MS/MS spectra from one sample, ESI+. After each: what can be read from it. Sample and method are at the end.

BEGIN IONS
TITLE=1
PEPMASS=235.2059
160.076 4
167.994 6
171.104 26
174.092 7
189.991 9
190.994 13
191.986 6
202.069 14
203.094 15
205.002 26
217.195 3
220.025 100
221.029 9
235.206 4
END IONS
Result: Tentative composition C16H27O+. Possibly formed in the source. Elutes at 2030 s.

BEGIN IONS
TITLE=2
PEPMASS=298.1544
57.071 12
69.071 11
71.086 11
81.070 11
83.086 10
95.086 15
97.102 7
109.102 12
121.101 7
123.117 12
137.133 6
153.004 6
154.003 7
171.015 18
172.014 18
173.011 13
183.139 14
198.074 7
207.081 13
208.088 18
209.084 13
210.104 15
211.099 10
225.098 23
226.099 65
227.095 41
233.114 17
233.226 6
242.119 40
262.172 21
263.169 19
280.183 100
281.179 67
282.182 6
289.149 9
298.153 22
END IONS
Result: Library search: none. No formula scored well. By mass alone: 137.133 C10H17+, 123.117 C9H15+, 121.101 C9H13+, 109.102 C8H13+, 97.102 C7H13+, 95.086 C7H11+, 83.086 C6H11+, 81.070 C6H9+, 71.086 C5H11+, 69.071 C5H9+, 57.071 C4H9+. Elutes at 2031 s.

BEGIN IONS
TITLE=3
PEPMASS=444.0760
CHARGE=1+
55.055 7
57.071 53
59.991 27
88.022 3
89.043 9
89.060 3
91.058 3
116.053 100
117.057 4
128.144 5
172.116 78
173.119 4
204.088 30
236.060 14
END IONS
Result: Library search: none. Ranked ion formulas (unconfirmed): C21H18NO8S+ (score 0.61, explains 89%). Assuming C21H18NO8S+: fragments: 116.053 C5H10NS+, 89.043 C4H9S+, 59.991 CH2NS+, 57.071 C4H9+, 55.055 C4H7+. Elutes at 2032 s.

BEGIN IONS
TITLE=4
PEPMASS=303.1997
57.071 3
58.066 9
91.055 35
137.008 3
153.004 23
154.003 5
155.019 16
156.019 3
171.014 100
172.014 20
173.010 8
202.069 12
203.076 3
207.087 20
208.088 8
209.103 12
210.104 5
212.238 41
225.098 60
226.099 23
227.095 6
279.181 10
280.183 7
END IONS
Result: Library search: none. No formula scored well. By mass alone: 91.055 C7H7+, 58.066 C3H8N+. Elutes at 2029 s.

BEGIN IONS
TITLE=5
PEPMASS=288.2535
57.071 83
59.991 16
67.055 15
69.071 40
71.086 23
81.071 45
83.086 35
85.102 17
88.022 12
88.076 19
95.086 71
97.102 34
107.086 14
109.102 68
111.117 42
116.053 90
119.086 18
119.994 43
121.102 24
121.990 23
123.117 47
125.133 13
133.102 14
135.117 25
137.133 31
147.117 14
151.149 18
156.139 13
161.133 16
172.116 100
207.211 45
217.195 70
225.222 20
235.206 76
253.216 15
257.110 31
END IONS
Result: Likely formula C16H30O3 ([M+NH4]+, ion C16H34NO3+). Confidence 0.97. Elutes at 2030 s.
Annotated peaks: 57.071: C4H9+; 67.055: C5H7+; 69.071: C5H9+; 71.086: C5H11+; 81.071: C6H9+; 83.086: C6H11+; 85.102: C6H13+; 95.086: C7H11+; 97.102: C7H13+; 107.086: C8H11+; 109.102: C8H13+; 111.117: C8H15+; 119.086: C9H11+; 121.102: C9H13+; 123.117: C9H15+; 125.133: C9H17+; 133.102: C10H13+; 135.117: C10H15+; 137.133: C10H17+; 147.117: C11H15+; 151.149: C11H19+; 156.139: C9H18NO+; 207.211: C15H27+ (loss of CH7NO3); 217.195: C16H25+ (loss of H9NO3); 225.222: C15H29O+ (loss of CH5NO2); 235.206: C16H27O+ (loss of 2 H2O + NH3); 253.216: C16H29O2+ (loss of H2O + NH3)

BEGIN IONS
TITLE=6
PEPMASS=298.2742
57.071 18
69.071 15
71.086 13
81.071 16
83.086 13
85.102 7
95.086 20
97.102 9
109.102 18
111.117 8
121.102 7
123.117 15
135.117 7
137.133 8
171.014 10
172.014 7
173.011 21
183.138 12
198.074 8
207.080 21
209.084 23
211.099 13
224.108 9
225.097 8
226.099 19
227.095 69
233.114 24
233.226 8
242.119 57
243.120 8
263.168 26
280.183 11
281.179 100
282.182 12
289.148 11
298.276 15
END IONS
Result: Likely formula C18H32O2 ([M+NH4]+, ion C18H36NO2+). Much of the strong signal is not assigned to this ion. Elutes at 2031 s.

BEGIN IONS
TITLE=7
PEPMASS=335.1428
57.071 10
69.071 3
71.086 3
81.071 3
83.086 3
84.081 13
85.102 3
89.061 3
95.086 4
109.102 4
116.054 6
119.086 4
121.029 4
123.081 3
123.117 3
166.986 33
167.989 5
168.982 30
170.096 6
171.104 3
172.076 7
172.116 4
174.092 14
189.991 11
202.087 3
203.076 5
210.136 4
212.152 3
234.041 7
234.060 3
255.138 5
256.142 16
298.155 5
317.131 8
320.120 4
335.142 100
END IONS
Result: Probably not a sample metabolite as such: calcium adduct ion, CaC11H27N4O3S+. Confidence 0.53. Elutes at 2031 s.

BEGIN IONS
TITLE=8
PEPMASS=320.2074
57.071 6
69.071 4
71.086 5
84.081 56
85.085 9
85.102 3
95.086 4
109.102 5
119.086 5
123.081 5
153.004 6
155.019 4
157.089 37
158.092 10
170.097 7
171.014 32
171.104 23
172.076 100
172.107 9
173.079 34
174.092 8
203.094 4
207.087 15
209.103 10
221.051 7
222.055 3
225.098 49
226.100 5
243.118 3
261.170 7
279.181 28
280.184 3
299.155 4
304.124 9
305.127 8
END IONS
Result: Tentative composition C15H30NO6+. The call may need more than this one scan. Confidence 0.65. Elutes at 2028 s.
Annotated peaks: 57.071: C4H9+; 69.071: C5H9+; 71.086: C5H11+; 95.086: C7H11+; 109.102: C8H13+; 119.086: C9H11+; 123.081: C8H11O+; 157.089: C11H11N+•; 172.076: C11H10NO+; 207.087: C8H15O6+; 209.103: C8H17O6+; 261.170: C13H25O5+ (loss of C2H5NO); 279.181: C13H27O6+ (loss of C2H3N)

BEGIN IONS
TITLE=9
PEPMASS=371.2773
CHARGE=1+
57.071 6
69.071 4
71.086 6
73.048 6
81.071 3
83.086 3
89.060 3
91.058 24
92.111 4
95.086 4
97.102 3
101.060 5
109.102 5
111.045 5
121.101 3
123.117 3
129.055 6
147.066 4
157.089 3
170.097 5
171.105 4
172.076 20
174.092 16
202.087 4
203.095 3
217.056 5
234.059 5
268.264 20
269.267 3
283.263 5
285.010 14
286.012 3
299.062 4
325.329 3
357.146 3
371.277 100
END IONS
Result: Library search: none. No formula scored well. By mass alone: 123.117 C9H15+, 121.101 C9H13+, 111.045 C6H7O2+, 109.102 C8H13+, 101.060 C5H9O2+, 97.102 C7H13+, 95.086 C7H11+, 89.060 C4H9O2+, 83.086 C6H11+, 81.071 C6H9+, 71.086 C5H11+, 69.071 C5H9+, 57.071 C4H9+. Elutes at 2028 s.

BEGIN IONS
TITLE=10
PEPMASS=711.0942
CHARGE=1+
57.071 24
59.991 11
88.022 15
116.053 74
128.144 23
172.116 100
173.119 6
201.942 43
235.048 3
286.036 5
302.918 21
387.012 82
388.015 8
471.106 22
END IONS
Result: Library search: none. No formula scored well. By mass alone: 128.144 C8H18N+, 57.071 C4H9+. Elutes at 2029 s.

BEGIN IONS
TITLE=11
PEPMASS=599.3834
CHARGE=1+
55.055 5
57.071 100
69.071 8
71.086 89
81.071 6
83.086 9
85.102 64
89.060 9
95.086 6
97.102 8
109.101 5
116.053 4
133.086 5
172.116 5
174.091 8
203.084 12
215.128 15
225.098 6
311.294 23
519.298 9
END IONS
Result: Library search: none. No formula scored well. By mass alone: 133.086 C6H13O3+, 97.102 C7H13+, 95.086 C7H11+, 89.060 C4H9O2+, 85.102 C6H13+, 83.086 C6H11+, 81.071 C6H9+, 71.086 C5H11+, 69.071 C5H9+, 57.071 C4H9+, 55.055 C4H7+. Elutes at 2030 s.

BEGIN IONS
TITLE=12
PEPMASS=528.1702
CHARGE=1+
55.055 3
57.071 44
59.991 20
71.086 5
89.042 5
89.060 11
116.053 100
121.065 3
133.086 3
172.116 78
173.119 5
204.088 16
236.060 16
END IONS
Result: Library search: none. Ranked ion formulas (unconfirmed): C27H30NO8S+ (score 0.46, explains 94%). By mass alone: 89.060 C4H9O2+, 71.086 C5H11+, 57.071 C4H9+. Elutes at 2032 s.

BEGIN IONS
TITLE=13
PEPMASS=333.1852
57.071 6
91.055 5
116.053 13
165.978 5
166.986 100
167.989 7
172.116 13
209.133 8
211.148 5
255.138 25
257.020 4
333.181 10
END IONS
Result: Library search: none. No formula scored well. Precursor loses C6H6 to 255.138. By mass alone: 57.071 C4H9+. Elutes at 2030 s.

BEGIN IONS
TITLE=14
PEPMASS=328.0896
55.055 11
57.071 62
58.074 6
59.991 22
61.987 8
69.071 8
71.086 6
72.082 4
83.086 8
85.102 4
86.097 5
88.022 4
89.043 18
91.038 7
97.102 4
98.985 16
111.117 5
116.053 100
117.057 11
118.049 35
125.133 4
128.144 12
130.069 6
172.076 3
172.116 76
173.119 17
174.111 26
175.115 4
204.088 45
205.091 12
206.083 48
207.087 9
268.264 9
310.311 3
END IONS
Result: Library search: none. No formula scored well. By mass alone: 83.086 C6H11+, 71.086 C5H11+, 69.071 C5H9+, 57.071 C4H9+, 55.055 C4H7+. Elutes at 2032 s.

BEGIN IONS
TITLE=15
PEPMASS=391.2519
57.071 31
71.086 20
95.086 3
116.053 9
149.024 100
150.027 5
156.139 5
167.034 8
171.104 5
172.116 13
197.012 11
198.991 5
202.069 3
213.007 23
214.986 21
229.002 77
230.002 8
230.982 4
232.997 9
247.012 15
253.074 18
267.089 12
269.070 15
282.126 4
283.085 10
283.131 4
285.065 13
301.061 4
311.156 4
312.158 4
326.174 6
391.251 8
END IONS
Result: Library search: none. No formula scored well. By mass alone: 71.086 C5H11+, 57.071 C4H9+. Elutes at 2029 s.

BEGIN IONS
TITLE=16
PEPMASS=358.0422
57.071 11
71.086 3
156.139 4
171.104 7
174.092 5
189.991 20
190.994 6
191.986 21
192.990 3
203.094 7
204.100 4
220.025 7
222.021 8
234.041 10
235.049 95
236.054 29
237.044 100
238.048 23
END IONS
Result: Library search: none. Ranked ion formulas (unconfirmed): C14H16NO6S2+ (score 0.40, explains 80%). By mass alone: 57.071 C4H9+. Elutes at 2028 s.

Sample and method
Source given for the study: environmental samples
Method: amino acid targeted analysis
Material: fracking fluid
Title: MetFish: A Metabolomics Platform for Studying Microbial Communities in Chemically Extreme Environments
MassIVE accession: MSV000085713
